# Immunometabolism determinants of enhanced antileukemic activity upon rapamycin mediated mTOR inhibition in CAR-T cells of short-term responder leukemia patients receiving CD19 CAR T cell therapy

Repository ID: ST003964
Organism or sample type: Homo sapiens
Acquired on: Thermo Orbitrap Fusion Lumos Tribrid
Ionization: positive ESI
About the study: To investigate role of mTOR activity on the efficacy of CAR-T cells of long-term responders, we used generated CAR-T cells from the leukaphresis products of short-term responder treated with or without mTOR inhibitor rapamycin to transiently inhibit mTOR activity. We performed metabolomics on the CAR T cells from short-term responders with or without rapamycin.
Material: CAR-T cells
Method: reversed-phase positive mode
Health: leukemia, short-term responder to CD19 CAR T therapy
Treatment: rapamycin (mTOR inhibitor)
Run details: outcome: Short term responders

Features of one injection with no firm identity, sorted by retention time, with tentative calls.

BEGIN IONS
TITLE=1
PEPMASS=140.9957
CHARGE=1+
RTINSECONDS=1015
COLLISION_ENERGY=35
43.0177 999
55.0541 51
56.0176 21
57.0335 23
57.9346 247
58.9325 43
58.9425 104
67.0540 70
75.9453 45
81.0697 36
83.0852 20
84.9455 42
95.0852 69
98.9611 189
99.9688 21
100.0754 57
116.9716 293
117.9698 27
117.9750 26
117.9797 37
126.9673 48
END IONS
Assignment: Losses from the precursor: H3PO4 to 43.0177. Small ions: 43.0177 C2H3O+.

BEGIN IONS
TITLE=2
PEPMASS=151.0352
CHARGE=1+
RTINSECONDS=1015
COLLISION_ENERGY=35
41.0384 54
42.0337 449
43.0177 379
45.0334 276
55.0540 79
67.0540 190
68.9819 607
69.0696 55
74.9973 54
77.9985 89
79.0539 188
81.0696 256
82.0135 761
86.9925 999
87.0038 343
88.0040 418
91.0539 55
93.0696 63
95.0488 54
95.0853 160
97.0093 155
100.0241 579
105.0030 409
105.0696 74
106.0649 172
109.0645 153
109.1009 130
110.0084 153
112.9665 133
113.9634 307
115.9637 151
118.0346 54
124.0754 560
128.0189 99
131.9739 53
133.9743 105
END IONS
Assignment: Reads as magnesium adduct ion (MgC5H7N2O2+).

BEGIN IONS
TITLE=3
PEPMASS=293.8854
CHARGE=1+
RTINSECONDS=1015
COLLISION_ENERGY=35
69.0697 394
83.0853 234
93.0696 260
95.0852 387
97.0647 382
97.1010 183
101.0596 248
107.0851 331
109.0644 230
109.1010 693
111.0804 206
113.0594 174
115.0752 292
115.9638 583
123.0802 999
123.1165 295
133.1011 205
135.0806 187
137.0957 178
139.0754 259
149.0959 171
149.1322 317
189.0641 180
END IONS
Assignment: Small ions: 93.0696 C7H9+, 83.0853 C6H11+, 69.0697 C5H9+.

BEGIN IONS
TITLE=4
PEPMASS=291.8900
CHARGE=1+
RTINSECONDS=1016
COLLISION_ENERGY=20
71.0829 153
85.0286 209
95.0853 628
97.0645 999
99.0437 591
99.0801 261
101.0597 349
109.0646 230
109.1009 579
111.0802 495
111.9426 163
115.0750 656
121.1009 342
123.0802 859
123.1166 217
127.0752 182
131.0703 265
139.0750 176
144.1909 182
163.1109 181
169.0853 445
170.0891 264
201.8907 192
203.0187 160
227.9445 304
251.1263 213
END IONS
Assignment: Small ions: 85.0286 C4H5O2+.

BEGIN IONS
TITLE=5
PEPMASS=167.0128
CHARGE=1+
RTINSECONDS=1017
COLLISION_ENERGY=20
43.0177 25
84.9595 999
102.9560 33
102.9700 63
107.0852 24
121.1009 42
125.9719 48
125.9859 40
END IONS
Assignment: Reads as calcium adduct ion (CaC5H7N2O2+).

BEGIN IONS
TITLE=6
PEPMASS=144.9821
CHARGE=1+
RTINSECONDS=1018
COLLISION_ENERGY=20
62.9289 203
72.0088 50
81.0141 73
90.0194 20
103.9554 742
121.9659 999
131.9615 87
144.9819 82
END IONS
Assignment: Likely inorganic or metal-containing ion.

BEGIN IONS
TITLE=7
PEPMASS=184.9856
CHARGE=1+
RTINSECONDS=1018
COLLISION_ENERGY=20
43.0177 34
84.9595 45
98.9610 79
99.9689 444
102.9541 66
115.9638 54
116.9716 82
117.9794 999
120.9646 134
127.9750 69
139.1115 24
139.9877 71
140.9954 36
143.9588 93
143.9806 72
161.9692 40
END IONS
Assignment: Likely inorganic or metal-containing ion.

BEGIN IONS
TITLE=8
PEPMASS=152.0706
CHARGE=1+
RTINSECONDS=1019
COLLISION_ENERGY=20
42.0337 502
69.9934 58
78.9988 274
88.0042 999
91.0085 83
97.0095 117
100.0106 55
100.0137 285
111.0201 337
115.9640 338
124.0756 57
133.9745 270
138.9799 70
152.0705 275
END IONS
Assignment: Best ion formula, uncertain: C8H10NO2+. A better scan would help confirm this. Much of the strong signal is not assigned to this ion.

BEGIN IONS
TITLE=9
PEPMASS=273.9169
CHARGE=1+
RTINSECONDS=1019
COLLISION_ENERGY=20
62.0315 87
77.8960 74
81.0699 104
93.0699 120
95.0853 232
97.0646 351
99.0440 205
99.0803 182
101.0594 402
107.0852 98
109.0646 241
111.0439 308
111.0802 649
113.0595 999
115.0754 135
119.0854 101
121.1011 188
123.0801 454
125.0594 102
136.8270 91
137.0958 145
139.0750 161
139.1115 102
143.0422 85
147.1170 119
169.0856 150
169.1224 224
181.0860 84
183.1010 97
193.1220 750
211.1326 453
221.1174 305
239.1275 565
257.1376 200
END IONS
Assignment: No annotation.

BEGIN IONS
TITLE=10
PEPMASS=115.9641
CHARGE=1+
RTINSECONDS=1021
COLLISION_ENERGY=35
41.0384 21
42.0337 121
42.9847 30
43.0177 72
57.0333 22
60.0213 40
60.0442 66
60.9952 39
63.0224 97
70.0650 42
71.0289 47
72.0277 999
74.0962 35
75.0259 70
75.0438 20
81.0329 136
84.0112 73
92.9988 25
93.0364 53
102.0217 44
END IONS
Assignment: Unknown.

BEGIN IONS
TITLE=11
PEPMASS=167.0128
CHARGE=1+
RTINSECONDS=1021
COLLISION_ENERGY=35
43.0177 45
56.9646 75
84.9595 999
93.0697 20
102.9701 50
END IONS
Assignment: Reads as calcium adduct ion (CaC5H7N2O2+).

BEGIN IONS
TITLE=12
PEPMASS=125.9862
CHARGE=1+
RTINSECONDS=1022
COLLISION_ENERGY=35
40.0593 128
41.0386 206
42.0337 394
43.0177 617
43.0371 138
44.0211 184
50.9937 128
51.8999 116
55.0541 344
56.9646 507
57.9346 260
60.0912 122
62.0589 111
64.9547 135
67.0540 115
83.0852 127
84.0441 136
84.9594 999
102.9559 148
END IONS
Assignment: Likely inorganic or metal-containing ion. A better scan would help confirm this.

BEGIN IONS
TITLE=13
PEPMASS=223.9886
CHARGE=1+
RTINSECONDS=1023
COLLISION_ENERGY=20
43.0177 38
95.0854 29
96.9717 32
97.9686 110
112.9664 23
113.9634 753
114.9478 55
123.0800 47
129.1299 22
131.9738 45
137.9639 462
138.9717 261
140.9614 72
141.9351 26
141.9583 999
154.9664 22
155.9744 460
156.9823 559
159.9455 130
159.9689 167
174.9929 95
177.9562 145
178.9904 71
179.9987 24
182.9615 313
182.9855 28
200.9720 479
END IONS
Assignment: Likely inorganic or metal-containing ion.

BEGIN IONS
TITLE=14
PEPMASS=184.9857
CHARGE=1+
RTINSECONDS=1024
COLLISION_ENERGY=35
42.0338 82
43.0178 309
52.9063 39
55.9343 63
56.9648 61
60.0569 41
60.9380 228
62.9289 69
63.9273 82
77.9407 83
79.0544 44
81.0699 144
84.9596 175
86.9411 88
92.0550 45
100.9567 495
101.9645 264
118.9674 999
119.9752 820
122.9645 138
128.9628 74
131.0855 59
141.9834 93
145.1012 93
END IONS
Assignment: Likely inorganic or metal-containing ion.

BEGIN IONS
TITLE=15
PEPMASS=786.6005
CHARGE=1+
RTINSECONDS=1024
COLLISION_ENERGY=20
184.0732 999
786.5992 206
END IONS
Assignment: Best ion formula, uncertain: C44H85NO8P+. Class: Glycerophospholipids.
Fragment ions: 184.0732 C5H15NO4P+; 786.5992 precursor
